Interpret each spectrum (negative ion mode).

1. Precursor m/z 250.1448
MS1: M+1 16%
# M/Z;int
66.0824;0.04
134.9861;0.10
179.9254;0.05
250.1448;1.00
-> Reads as inorganic or metal-containing ion. This scan alone may not settle the call. RT 22.5 min. Collision energy 21.5.

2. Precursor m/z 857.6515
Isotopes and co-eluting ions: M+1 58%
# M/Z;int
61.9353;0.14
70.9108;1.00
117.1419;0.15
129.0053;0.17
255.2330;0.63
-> Ion formula probably C52H89O9-. Some main peaks are unassigned, so the spectrum may be mixed. RT 22.4 min. Collision energy 21.5.

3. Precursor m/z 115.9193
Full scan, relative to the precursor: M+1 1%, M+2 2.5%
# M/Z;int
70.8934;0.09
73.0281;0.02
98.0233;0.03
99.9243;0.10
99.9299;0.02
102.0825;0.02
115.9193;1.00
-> Reads as inorganic or metal-containing ion. This scan alone may not settle the call. RT 22.4 min. Collision energy 21.5.

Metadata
Organism or sample type: Solanum lycopersicum
MS platform: Thermo Q Exactive Plus Orbitrap
Preparation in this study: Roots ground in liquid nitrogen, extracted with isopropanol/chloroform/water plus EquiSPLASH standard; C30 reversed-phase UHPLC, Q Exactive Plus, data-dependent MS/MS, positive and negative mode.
Strain: Moneymaker
Treatment: hypoxia (48 h waterlogging)
Method: C30 reversed phase, negative mode
Extract: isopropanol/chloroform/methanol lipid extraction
Material: roots
Data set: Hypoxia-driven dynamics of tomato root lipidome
